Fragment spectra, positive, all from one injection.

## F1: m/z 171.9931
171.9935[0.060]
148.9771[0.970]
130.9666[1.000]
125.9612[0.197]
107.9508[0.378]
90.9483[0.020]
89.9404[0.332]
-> Reads as inorganic or metal-containing ion. Observed at 3.8 min.

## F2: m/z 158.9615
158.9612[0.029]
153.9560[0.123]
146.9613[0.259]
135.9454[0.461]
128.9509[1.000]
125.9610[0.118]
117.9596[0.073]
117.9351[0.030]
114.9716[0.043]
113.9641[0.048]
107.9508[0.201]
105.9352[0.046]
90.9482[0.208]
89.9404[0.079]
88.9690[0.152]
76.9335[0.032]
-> Reads as inorganic or metal-containing ion. Observed at 3.7 min.

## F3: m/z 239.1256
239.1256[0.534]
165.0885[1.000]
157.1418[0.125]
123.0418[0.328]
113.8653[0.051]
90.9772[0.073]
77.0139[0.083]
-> Likely formula C11H20O4 ([M+Na]+, ion C11H20NaO4+). Observed at 3.8 min.
Peaks: 239.1256 precursor; 165.0885 C8H14NaO2+ (C3H6O2 lost); 123.0418 C5H8NaO2+

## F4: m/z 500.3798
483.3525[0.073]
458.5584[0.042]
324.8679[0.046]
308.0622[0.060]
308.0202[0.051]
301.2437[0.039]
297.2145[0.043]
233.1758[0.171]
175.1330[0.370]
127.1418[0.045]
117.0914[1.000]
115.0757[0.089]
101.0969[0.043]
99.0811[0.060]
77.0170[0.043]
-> [M+NH4]+ of C24H50O9; best candidate, uncertain: PPG (8), CC(O)COC(C)COC(C)COC(C)COC(C)COC(C)COC(C)COC(C)CO. Likely class: Organooxygen compounds. Observed at 4.5 min.
Ranked candidates for C24H50O9 [M+NH4]+: PPG (8), CC(O)COC(C)COC(C)COC(C)COC(C)COC(C)COC(C)COC(C)CO, p=0.64; OCCCOCCCOCCCOCCCOCCCOCCCOCCCOCCCO, p=0.05; CC(O)COC(C)COC(C)COC(C)COCC(C)OCC(C)OCC(C)OCC(C)O, p=0.04; none of these, p=0.27
Peaks: 483.3525 C24H51O9+ (NH3 lost); 233.1758 C12H25O4+; 175.1330 C9H19O3+; 117.0914 C6H13O2+; 115.0757 C6H11O2+; 101.0969 C6H13O+; 99.0811 C6H11O+

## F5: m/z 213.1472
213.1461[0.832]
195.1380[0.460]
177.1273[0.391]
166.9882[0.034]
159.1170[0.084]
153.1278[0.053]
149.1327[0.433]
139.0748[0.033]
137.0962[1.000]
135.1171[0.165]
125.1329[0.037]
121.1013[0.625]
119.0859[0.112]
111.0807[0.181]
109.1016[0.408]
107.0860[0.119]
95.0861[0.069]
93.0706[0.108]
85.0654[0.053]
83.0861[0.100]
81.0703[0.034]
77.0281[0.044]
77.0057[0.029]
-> Precursor loses H2O to 195.1380, 2 H2O to 177.1273, CH2O2 + H2O to 149.1327. By mass alone: 153.1278 C10H17O+, 149.1327 C11H17+, 137.0962 C9H13O+, 135.1171 C10H15+, 121.1013 C9H13+, 111.0807 C7H11O+, 109.1016 C8H13+, 107.0860 C8H11+, 95.0861 C7H11+, 93.0706 C7H9+, 85.0654 C5H9O+, 83.0861 C6H11+. No confident formula. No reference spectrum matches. Observed at 4.3 min.

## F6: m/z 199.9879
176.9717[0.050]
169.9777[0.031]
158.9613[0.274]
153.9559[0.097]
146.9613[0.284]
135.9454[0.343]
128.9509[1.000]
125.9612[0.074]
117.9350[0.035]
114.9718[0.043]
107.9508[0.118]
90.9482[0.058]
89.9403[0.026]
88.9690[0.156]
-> Reads as inorganic or metal-containing ion. Observed at 4.2 min.

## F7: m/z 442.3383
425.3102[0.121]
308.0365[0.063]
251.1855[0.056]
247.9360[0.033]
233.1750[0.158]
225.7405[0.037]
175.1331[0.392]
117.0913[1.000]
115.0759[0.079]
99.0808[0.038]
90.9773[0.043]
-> [M+NH4]+ of C21H44O8; best candidate, uncertain: PPG (7), CC(O)COC(C)COC(C)COC(C)COC(C)COC(C)COC(C)CO. Likely class: Organooxygen compounds. Observed at 4.2 min.
Ranked candidates for C21H44O8 [M+NH4]+: PPG (7), CC(O)COC(C)COC(C)COC(C)COC(C)COC(C)COC(C)CO, p=0.68; CC(O)COCC(C)OCC(C)OCC(C)OCC(C)OCC(C)OCC(C)O, p=0.04; none of these, p=0.28
Peaks: 425.3102 C21H45O8+ (NH3 lost); 251.1855 C12H27O5+; 233.1750 C12H25O4+; 175.1331 C9H19O3+; 117.0913 C6H13O2+; 115.0759 C6H11O2+

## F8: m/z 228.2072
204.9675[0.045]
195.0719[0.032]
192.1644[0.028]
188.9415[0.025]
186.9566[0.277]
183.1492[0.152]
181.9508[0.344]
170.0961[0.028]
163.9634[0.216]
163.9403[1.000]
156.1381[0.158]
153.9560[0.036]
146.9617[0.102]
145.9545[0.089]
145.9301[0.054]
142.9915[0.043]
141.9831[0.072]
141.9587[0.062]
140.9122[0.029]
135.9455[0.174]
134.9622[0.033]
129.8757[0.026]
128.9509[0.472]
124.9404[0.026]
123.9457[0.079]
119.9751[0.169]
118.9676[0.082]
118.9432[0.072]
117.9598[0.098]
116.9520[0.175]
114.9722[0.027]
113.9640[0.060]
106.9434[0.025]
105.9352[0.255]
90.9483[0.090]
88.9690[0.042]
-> Reads as inorganic or metal-containing ion. Observed at 4.0 min.

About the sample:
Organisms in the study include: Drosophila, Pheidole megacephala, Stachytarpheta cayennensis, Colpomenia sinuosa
Acquired on: Q Exactive
This injection: method: C18 reverse phase, positive mode, Q Exactive; extract: methanol-water (7:3); latitude and longitude as deposited: 21.63 N, 158.05 W
Project: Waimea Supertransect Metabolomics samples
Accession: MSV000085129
